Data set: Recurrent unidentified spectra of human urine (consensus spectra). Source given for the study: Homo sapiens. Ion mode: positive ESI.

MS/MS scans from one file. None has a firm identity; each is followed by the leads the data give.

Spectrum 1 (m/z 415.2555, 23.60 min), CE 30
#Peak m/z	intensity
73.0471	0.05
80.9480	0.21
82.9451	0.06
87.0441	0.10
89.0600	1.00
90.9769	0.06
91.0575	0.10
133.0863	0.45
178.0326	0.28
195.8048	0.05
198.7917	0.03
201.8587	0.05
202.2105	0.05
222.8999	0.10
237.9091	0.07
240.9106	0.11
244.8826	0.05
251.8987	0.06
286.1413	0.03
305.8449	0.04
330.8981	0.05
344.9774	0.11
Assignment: [M+H]+ of C18H38O10; best candidate, uncertain: Nonaethylene glycol, OCCOCCOCCOCCOCCOCCOCCOCCOCCO. Estimated probability 0.69.
Ranked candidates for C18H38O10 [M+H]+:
  0.69 Nonaethylene glycol, OCCOCCOCCOCCOCCOCCOCCOCCOCCO
  0.31 none of these

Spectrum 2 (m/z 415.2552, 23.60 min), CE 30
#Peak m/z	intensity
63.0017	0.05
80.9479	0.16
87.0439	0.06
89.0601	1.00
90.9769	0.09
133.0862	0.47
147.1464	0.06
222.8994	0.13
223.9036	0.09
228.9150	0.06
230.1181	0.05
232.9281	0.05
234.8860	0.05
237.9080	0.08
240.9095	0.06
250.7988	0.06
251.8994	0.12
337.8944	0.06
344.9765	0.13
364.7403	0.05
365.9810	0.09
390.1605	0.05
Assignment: [M+H]+ of C18H38O10; best candidate, uncertain: Nonaethylene glycol, OCCOCCOCCOCCOCCOCCOCCOCCOCCO. A better scan would help confirm this. Estimated probability 0.67.
Ranked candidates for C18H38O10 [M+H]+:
  0.67 Nonaethylene glycol, OCCOCCOCCOCCOCCOCCOCCOCCOCCO
  0.33 none of these

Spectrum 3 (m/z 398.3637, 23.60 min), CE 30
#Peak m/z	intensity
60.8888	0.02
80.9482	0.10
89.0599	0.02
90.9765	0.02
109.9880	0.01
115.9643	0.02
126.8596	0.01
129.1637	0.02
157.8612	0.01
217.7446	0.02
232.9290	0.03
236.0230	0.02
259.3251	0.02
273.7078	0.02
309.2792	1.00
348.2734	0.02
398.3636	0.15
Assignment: Ion formula probably C24H48NO3+. A better scan would help confirm this. Estimated probability 0.79.

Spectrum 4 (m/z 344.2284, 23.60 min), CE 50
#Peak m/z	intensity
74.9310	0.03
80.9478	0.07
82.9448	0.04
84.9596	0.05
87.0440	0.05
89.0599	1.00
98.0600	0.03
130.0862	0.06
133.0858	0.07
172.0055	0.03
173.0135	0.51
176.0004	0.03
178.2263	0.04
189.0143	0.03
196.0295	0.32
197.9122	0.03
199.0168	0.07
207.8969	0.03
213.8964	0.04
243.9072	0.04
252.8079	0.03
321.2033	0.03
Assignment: Fragment formulas: 133.0858 C6H13O3+, 89.0599 C4H9O2+, 87.0440 C4H7O2+. [M+NH4]+ of C14H30O8; best candidate, uncertain: heptaethylene glycol, OCCOCCOCCOCCOCCOCCOCCO. Likely class: Organooxygen compounds. Estimated probability 0.69.
Ranked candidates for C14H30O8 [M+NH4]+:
  0.69 heptaethylene glycol, OCCOCCOCCOCCOCCOCCOCCO
  0.31 none of these

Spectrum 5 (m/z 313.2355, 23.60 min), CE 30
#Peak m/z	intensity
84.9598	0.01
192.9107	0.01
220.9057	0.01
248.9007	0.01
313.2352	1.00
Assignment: The ion is C16H34NaO4+. Another ion of the same compound would help confirm this.

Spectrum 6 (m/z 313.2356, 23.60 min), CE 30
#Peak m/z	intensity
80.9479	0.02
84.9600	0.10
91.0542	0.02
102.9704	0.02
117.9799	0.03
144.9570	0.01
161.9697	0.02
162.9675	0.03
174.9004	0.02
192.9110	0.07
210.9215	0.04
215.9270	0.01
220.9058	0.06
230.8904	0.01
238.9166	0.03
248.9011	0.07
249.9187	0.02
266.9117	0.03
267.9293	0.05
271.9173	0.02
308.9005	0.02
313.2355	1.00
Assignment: The ion is C16H34NaO4+. Another ion of the same compound would help confirm this.

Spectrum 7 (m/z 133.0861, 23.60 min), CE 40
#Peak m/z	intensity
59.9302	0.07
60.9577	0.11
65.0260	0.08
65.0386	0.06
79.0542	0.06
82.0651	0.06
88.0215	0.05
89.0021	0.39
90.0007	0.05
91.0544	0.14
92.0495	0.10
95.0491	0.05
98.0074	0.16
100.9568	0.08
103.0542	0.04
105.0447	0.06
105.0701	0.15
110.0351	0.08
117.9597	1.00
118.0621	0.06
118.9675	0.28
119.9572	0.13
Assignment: Ion formula probably C6H13O3+. Possibly formed in the source. Much of the strong signal is not assigned to this ion.

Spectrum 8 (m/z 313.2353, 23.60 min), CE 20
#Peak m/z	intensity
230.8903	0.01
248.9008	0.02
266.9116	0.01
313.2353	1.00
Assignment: The ion is C16H34NaO4+. Another ion of the same compound would help confirm this.

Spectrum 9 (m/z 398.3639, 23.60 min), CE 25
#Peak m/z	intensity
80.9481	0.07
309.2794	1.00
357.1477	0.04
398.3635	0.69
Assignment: Ion formula probably C24H48NO3+. A better scan would help confirm this. Estimated probability 0.79.

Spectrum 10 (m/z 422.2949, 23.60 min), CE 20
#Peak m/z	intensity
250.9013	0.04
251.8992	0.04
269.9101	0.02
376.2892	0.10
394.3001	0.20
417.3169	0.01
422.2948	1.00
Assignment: Neutral losses: CO to 394.3001, CH2O2 to 376.2892.

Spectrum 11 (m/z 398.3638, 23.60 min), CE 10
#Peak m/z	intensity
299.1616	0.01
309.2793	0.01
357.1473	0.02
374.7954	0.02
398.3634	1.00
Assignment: Ion formula probably C24H48NO3+. A better scan would help confirm this.

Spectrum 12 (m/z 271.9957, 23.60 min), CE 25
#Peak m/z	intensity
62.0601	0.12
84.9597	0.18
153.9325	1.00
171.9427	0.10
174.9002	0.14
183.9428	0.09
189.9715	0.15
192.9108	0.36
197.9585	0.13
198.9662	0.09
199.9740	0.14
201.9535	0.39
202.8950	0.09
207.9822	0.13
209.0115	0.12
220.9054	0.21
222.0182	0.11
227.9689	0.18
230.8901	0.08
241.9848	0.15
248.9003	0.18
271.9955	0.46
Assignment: Likely inorganic or metal-containing ion. Estimated probability 0.80.

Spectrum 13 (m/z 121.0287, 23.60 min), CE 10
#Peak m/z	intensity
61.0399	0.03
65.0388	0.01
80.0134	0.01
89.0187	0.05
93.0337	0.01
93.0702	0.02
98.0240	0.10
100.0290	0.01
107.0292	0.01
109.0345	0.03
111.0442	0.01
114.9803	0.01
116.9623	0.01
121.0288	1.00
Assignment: Peaks explained: 93.0337 C6H5O+, 65.0388 C5H5+. The ion is C7H5O2+.

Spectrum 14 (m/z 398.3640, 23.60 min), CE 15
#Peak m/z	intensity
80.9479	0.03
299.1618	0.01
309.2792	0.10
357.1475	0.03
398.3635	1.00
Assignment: Ion formula probably C24H48NO3+. A better scan would help confirm this. Estimated probability 0.78.

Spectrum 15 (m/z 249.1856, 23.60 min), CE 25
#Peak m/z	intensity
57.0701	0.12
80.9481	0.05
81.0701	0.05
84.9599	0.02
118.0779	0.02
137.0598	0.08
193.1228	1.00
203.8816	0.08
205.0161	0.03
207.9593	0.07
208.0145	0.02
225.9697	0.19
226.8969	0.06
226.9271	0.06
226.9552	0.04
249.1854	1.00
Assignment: Neutral losses: C4H8 to 193.1228. Ion formula probably C16H25O2+. A better scan would help confirm this. Estimated probability 0.88.
Ranked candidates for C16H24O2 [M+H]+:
  0.13 3',5'-Bis(tert-butyl)-4'-hydroxyacetophenone, CC(=O)c1cc(C(C)(C)C)c(O)c(C(C)(C)C)c1
  0.87 none of these

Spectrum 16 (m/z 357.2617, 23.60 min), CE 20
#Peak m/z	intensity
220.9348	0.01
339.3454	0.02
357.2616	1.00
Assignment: The ion is C18H38NaO5+. Another ion of the same compound would help confirm this.

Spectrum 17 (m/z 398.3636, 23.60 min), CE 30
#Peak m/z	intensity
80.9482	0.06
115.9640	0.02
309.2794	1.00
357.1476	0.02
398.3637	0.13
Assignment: Ion formula probably C24H48NO3+. A better scan would help confirm this. Estimated probability 0.79.

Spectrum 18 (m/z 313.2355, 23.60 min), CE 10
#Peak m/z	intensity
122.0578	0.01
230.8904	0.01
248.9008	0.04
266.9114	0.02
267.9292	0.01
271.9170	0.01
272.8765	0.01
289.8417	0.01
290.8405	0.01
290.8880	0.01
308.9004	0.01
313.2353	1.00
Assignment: The ion is C16H34NaO4+. Another ion of the same compound would help confirm this.

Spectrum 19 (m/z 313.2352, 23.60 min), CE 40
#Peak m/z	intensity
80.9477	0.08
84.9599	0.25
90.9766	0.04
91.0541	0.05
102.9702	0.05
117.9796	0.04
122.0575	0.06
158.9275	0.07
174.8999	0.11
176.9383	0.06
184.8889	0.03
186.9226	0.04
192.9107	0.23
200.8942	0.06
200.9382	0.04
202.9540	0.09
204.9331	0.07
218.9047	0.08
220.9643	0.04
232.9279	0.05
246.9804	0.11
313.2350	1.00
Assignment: The ion is C16H34NaO4+. Another ion of the same compound would help confirm this.

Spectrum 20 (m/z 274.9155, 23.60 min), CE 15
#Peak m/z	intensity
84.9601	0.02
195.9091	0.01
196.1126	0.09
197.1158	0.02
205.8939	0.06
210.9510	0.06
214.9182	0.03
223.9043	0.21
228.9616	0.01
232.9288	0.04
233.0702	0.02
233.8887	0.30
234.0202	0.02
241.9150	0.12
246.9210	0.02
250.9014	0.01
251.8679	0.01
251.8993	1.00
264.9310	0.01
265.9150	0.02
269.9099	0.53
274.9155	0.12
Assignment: Likely inorganic or metal-containing ion. Estimated probability 0.80.

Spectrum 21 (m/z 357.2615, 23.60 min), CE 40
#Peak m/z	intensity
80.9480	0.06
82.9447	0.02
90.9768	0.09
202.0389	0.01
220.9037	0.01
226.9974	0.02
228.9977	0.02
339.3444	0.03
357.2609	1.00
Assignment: The ion is C18H38NaO5+. Another ion of the same compound would help confirm this.

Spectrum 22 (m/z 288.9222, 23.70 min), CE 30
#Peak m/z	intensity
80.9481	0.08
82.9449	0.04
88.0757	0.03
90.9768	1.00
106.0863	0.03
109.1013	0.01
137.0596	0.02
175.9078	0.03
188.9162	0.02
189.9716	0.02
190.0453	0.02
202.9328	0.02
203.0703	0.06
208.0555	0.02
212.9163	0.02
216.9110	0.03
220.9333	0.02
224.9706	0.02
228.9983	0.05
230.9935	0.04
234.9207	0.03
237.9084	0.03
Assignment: Likely inorganic or metal-containing ion. Estimated probability 0.80.
